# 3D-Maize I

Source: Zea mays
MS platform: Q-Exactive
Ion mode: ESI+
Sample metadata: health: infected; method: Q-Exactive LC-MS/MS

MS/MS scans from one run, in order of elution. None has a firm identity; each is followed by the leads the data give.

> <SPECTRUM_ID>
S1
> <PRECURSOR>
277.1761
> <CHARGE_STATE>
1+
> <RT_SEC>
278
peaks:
(172.0967; 100)[C8H14NO3+] (87.0446; 54)[C4H7O2+] (133.0649; 30)[C9H9O+] (173.1003; 11) (149.0233; 6)[C8H5O3+]
(158.0811; 5)[C7H12NO3+] (134.0682; 5) (231.1414; 4)
//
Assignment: Best ion formula, uncertain: C12H25N2O5+. A better scan would help confirm this. Estimated probability 0.88.

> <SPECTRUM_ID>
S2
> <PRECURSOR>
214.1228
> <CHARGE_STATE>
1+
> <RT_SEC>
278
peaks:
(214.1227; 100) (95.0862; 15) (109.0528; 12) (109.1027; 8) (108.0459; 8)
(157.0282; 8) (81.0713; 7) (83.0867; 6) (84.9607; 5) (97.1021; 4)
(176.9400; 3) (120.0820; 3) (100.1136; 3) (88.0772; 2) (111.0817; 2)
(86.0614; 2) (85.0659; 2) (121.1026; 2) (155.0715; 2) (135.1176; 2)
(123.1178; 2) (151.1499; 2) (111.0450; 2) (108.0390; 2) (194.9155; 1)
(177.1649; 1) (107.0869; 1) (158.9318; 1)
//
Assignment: C14H16NO+; most likely C14H15NO as [M+H]+. No structure assigned.

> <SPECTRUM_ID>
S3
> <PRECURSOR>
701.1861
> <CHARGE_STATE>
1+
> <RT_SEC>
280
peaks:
(147.0440; 100)[C9H7O2+] (371.1124; 35)[C20H19O7+] (331.0807; 23) (181.0494; 17)[C9H9O4+] (148.0474; 11)
(372.1146; 7) (119.0495; 6)[C8H7O+] (332.0900; 4)
//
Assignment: Best ion formula, uncertain: C37H33O14+. A better scan would help confirm this. Estimated probability 0.74.

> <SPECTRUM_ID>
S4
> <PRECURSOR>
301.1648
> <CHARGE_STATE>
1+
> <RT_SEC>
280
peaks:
(113.0600; 100)[C6H9O2+] (240.2320; 13) (114.0636; 7) (81.0713; 5) (95.0870; 5)
//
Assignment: Best ion formula, uncertain: C15H25O6+. This ion alone may not settle the call. Estimated probability 0.82.

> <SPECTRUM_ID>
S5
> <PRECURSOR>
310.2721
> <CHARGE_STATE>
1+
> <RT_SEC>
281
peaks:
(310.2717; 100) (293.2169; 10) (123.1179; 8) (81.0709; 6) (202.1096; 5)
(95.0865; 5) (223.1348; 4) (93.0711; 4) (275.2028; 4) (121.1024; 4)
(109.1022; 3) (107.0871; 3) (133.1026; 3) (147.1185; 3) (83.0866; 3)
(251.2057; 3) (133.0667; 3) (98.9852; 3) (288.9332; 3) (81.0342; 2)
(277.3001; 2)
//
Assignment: Best ion formula, uncertain: C17H37NNaO2+. This ion alone may not settle the call.

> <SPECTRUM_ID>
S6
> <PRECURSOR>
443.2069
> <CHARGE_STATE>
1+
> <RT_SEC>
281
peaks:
(135.0805; 100)[C9H11O+] (133.0649; 41)[C9H9O+] (129.0548; 29)[C6H9O3+] (149.0599; 20)[C9H9O2+] (83.0499; 15)[C5H7O+]
(105.0704; 14)[C8H9+] (119.0872; 13) (136.0839; 13) (443.2050; 11)[C25H31O7+ (precursor)] (111.0443; 11)[C6H7O2+]
(133.1011; 9)[C10H13+] (93.0703; 8)[C7H9+] (99.0455; 7) (163.0775; 6) (309.1385; 5)
(107.0870; 5) (85.0297; 5) (91.0556; 5) (81.0348; 5) (179.0719; 5)
(121.0666; 5)
//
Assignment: Best ion formula, uncertain: C25H31O7+. Estimated probability 0.70.

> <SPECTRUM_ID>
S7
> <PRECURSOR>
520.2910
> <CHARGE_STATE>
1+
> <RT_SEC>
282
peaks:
(443.2062; 100)[C25H31O7+ (C3H11NO lost)] (129.0547; 45)[C6H9O3+] (119.0857; 43)[C9H11+] (133.0649; 40)[C9H9O+] (135.0804; 39)[C9H11O+]
(444.2094; 34) (149.0597; 30)[C9H9O2+] (133.1012; 29)[C10H13+] (111.0444; 21)[C6H7O2+] (83.0497; 18)[C5H7O+]
(81.0340; 8)[C5H5O+] (99.0445; 6)[C5H7O2+] (85.0291; 6)[C4H5O2+] (149.0958; 6)[C10H13O+] (105.0701; 5)[C8H9+]
(93.0704; 5)[C7H9+] (309.1332; 5)[C16H21O6+] (143.0702; 4)[C7H11O3+] (120.0904; 4) (134.0683; 4)
//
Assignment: C28H42NO8+; most likely C28H38O8 as [M+NH4]+. No structure assigned. Estimated probability 0.77.

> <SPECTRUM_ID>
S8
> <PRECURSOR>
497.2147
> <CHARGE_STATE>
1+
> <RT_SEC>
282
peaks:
(497.2146; 100)[C26H34NaO8+ (precursor)] (422.1697; 13)[C23H27NaO6+•] (465.1888; 8)[C25H30NaO7+ (CH4O lost)] (454.1593; 6)[C23H27NaO8+•] (423.1733; 5)
(466.2027; 3) (467.2108; 3) (455.1671; 1)[C23H28NaO8+ (C3H6 lost)] (331.0840; 1) (236.8754; 1)
(186.2081; 1) (202.1108; 1)
//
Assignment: C26H34NaO8+; most likely C26H34O8 as [M+Na]+. No structure assigned. Estimated probability 0.75.
